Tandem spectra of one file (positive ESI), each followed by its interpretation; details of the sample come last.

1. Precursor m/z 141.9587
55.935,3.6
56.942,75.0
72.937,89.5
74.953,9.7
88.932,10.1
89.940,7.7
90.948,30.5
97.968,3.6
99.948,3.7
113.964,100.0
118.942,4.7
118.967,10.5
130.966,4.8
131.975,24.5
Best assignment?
Reads as inorganic or metal-containing ion. Confidence 0.80. Observed at 0.0 min.

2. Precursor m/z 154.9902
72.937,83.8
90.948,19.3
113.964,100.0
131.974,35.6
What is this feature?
Reads as inorganic or metal-containing ion. Confidence 0.80. Observed at 1.8 min.

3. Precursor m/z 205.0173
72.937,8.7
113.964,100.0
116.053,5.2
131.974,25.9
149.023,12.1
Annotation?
Reads as inorganic or metal-containing ion. Confidence 0.80. Observed at 0.0 min.

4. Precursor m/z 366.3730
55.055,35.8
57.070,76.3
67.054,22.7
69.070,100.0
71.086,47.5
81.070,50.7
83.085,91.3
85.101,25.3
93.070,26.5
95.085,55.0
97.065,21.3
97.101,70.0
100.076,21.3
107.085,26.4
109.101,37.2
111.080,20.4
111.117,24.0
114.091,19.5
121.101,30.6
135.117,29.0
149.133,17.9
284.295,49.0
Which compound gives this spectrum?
C24H48NO+; most likely C24H47NO as [M+H]+. No structure assigned. Confidence 0.93. Observed at 2.0 min.
Peak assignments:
55.055 C4H7+
57.070 C4H9+
67.054 C5H7+
69.070 C5H9+
71.086 C5H11+
81.070 C6H9+
83.085 C6H11+
85.101 C6H13+
93.070 C7H9+
95.085 C7H11+
97.065 C6H9O+
97.101 C7H13+
100.076 C5H10NO+
107.085 C8H11+
109.101 C8H13+
111.080 C7H11O+
111.117 C8H15+
114.091 C6H12NO+
121.101 C9H13+
135.117 C10H15+
149.133 C11H17+
284.295 C18H38NO+ (C6H10 lost)

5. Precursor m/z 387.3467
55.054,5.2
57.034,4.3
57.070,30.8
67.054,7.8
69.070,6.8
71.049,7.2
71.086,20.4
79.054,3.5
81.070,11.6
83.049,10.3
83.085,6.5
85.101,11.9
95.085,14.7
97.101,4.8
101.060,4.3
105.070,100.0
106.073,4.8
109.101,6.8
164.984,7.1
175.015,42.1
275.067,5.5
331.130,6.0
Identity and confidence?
Likely the lipid MG 20:0 (C23H46O4, [M+H]+). This scan alone may not settle the call. Confidence 0.80. Observed at 2.0 min.
Peak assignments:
55.054 C4H7+
57.034 C3H5O+
57.070 C4H9+
67.054 C5H7+
69.070 C5H9+
71.049 C4H7O+
71.086 C5H11+
81.070 C6H9+
83.049 C5H7O+
83.085 C6H11+
85.101 C6H13+
95.085 C7H11+
97.101 C7H13+
101.060 C5H9O2+
105.070 C8H9+
109.101 C8H13+

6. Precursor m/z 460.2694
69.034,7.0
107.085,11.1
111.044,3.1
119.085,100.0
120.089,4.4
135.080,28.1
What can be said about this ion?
Ranked ion formulas (unconfirmed): C26H38NO6+, score 0.90. Under C26H38NO6+: fragments: 135.080 C9H11O+, 119.085 C9H11+, 107.085 C8H11+, 69.034 C4H5O+. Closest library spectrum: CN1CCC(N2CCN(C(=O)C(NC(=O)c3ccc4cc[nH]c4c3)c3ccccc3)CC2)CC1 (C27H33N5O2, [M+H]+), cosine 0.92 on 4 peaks; too weak to name it. Observed at 2.0 min.

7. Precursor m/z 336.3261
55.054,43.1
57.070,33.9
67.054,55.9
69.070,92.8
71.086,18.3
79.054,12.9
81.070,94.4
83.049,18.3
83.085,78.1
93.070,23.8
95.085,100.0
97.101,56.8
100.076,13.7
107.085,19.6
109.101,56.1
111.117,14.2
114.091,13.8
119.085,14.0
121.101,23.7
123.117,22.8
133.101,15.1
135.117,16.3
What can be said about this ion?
A weak lead: FA 22:2 amide, C22H41NO, [M+H]+. Confidence 0.61. Observed at 2.0 min.
Peak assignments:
55.054 C4H7+
57.070 C4H9+
67.054 C5H7+
69.070 C5H9+
71.086 C5H11+
79.054 C6H7+
81.070 C6H9+
83.049 C5H7O+
83.085 C6H11+
93.070 C7H9+
95.085 C7H11+
97.101 C7H13+
100.076 C5H10NO+
107.085 C8H11+
109.101 C8H13+
111.117 C8H15+
114.091 C6H12NO+
119.085 C9H11+
121.101 C9H13+
123.117 C9H15+
133.101 C10H13+
135.117 C10H15+

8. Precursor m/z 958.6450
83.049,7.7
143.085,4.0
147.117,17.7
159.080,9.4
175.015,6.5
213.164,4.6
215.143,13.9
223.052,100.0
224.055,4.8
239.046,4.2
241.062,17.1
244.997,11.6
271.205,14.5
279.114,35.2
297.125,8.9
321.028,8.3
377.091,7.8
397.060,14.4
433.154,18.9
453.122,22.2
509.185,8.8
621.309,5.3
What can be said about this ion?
Small ions: 147.117 C11H15+, 83.049 C5H7O+. Observed at 2.0 min.

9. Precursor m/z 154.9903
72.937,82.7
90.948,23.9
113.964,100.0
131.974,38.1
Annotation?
Reads as inorganic or metal-containing ion. Confidence 0.80. Observed at 1.1 min.

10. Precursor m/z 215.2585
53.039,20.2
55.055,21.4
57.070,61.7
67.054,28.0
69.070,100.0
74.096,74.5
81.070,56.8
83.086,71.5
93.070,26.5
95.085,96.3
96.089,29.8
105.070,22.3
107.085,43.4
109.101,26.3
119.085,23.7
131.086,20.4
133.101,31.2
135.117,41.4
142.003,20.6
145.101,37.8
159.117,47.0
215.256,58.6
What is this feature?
No annotation. Observed at 2.0 min.

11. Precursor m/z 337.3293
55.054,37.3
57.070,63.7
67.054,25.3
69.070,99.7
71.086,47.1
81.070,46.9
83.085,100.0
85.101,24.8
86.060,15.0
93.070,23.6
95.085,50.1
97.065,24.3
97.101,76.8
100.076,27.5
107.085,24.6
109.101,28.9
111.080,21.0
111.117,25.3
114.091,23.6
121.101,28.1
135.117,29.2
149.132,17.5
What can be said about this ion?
A weak lead: FA 22:2 amide, C22H41NO, [M+H]+. The selected precursor is its M+1 isotope peak. Confidence 0.51. Observed at 2.0 min.

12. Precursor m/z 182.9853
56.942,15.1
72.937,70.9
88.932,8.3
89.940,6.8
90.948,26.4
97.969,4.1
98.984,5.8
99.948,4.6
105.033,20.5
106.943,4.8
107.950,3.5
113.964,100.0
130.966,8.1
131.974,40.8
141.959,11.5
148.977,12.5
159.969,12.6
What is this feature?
Reads as inorganic or metal-containing ion. Confidence 0.80. Observed at 1.3 min.

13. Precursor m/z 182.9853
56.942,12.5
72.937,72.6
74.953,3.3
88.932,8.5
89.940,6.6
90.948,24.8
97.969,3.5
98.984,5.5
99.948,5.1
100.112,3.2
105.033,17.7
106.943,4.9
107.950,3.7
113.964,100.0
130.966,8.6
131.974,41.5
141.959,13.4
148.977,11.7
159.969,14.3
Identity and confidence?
Reads as inorganic or metal-containing ion. Confidence 0.80. Observed at 1.8 min.

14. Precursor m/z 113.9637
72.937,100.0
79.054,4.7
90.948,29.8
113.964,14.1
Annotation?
Reads as iron adduct ion (FeC2H4NO+). Confidence 0.97. Observed at 1.8 min.

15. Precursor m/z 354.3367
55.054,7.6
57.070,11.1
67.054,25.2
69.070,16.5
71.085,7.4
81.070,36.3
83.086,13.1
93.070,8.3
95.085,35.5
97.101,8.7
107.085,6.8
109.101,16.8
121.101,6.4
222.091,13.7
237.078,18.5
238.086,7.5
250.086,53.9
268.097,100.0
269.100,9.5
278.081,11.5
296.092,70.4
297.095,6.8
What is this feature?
Tentative composition C22H44NO2+. This ion alone may not settle the call. Some main peaks are unassigned, so the spectrum may be mixed. Observed at 2.0 min.

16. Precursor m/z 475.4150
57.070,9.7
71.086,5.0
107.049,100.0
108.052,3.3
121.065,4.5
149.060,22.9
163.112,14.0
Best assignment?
Likely octadecyl 3-(3-tert-butyl-4-hydroxyphenyl)propanoate, CCCCCCCCCCCCCCCCCCOC(=O)CCc1ccc(O)c(C(C)(C)C)c1 or a close isomer (C31H54O3, [M+H]+). Confidence 0.70. Observed at 1.9 min.
Ranked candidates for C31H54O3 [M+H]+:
octadecyl 3-(3-tert-butyl-4-hydroxyphenyl)propanoate, CCCCCCCCCCCCCCCCCCOC(=O)CCc1ccc(O)c(C(C)(C)C)c1: 0.70
tetradecyl 3-(3,5-ditert-butyl-4-hydroxyphenyl)propanoate, CCCCCCCCCCCCCCOC(=O)CCc1cc(C(C)(C)C)c(O)c(C(C)(C)C)c1: 0.04
none of these: 0.26
Peak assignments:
57.070 C4H9+
71.086 C5H11+
107.049 C7H7O+
121.065 C8H9O+
149.060 C9H9O2+
163.112 C11H15O+

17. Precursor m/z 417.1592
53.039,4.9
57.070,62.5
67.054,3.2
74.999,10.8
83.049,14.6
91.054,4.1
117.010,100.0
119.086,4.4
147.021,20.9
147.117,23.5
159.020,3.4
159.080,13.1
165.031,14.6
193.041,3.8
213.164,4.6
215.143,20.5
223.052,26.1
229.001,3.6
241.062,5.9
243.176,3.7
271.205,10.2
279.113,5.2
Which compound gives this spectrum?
Tentatively CC(C)(C)c1ccc(OP2OCC3(COP(O)OC3)CO2)c(C(C)(C)C)c1 (C19H30O6P2, [M+H]+). Confidence 0.61. Observed at 1.9 min.
Ranked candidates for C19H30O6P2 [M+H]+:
CC(C)(C)c1ccc(OP2OCC3(COP(O)OC3)CO2)c(C(C)(C)C)c1: 0.61
none of these: 0.39
Peak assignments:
53.039 C4H5+
57.070 C4H9+
83.049 C5H7O+
91.054 C7H7+
119.086 C9H11+
147.021 C5H8O3P+
147.117 C11H15+
159.080 C11H11O+
213.164 C16H21+
215.143 C15H19O+
223.052 C11H12O3P+ (C8H19O3P lost)
279.113 C15H20O3P+ (C4H11O3P lost)

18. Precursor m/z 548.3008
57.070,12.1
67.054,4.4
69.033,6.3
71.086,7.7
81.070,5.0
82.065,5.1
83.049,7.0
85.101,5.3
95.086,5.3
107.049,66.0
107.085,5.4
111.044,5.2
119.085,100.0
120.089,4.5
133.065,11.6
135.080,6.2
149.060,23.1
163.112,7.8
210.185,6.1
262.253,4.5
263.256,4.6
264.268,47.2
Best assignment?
Tentative composition C26H47NO9P+. The call may need more than this one scan. Confidence 0.53. Observed at 1.9 min.
Peak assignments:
57.070 C4H9+
67.054 C5H7+
69.033 C4H5O+
71.086 C5H11+
81.070 C6H9+
82.065 C5H8N+
83.049 C5H7O+
85.101 C6H13+
95.086 C7H11+
107.049 C7H7O+
107.085 C8H11+
111.044 C6H7O2+
119.085 C9H11+
133.065 C9H9O+
135.080 C9H11O+
149.060 C9H9O2+
163.112 C11H15O+
210.185 C13H24NO+
262.253 C18H32N+
264.268 C18H34N+

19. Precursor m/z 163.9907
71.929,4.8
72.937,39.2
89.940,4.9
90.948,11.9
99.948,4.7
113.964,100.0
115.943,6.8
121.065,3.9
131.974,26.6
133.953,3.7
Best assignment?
Reads as inorganic or metal-containing ion. Confidence 0.80. Observed at 0.0 min.

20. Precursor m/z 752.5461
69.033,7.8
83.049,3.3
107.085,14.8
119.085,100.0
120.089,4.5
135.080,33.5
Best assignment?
Ranked ion formulas (unconfirmed): C46H74NO7+, score 0.74. Under C46H74NO7+: fragment formulas: 135.080 C9H11O+, 119.085 C9H11+, 107.085 C8H11+, 69.033 C4H5O+. Observed at 2.0 min.

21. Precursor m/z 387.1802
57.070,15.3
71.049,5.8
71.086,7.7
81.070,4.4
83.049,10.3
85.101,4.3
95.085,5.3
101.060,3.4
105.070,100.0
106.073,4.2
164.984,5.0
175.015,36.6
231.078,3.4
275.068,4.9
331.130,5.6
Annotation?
Tentative composition C22H27O6+. Confidence 0.64. Observed at 2.1 min.
Ranked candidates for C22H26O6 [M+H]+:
Cc1ccc(C2OC3COC(c4ccc(C)cc4)OC3C(C(O)CO)O2)cc1: 0.49
none of these: 0.51
Peak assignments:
57.070 C4H9+
71.049 C4H7O+
71.086 C5H11+
81.070 C6H9+
83.049 C5H7O+
85.101 C6H13+
95.085 C7H11+
105.070 C8H9+

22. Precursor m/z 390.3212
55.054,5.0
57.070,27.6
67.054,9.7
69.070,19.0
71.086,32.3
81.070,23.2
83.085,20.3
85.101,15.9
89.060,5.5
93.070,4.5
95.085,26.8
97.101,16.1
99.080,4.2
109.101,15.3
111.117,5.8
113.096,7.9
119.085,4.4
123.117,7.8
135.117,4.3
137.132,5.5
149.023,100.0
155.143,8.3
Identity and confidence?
C21H44NO5+; most likely C21H40O5 as [M+NH4]+. No structure assigned. Confidence 0.99. Observed at 2.0 min.
Peak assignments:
55.054 C4H7+
57.070 C4H9+
67.054 C5H7+
69.070 C5H9+
71.086 C5H11+
81.070 C6H9+
83.085 C6H11+
85.101 C6H13+
93.070 C7H9+
95.085 C7H11+
97.101 C7H13+
99.080 C6H11O+
109.101 C8H13+
111.117 C8H15+
113.096 C7H13O+
119.085 C9H11+
123.117 C9H15+
135.117 C10H15+
137.132 C10H17+
155.143 C10H19O+

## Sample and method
Species: Mus musculus
Preparation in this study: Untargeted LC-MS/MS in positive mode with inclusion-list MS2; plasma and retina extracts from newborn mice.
Run details: material: retina; method: positive mode LC-MS/MS
Study: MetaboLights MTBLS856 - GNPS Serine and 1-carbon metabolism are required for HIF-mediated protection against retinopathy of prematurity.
Keywords: GNPS Metabolomics MetaboLights
